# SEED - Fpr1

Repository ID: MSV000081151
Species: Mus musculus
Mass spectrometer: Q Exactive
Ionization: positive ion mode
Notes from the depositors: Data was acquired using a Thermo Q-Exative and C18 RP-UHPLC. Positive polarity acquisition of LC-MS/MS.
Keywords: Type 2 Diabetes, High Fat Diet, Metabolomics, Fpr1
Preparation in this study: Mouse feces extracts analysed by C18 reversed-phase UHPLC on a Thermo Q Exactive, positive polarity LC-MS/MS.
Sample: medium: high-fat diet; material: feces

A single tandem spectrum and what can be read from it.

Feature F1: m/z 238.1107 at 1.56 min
strong (>30%): 126.0217 [C2H8NO3S+] 238.1109 [C9H20NO4S+ precursor]
medium (5-30%): 57.0703 [C4H9+] 70.0656 [C4H8N+] 84.9596 86.0969 [C5H12N+] 95.0856 [C7H11+] 149.0603 152.0379 [C4H10NO3S+] 155.0102 164.0382 [C5H10NO3S+] 220.1003 [C9H18NO3S+]
weak (<5%): 84.0809 [C5H10N+] 95.9642 142.1219 [C8H16NO+] 153.0228
Assignment: Best ion formula, uncertain: C9H20NO4S+. (p = 0.61).
Candidates for C9H19NO4S [M+H]+, with the chance of each: CCC(C)CCC(=O)NCCS(=O)(=O)O (in silico), p=0.07; CC(C)CCCC(=O)NCCS(=O)(=O)O (in silico), p=0.04; something else, p=0.89
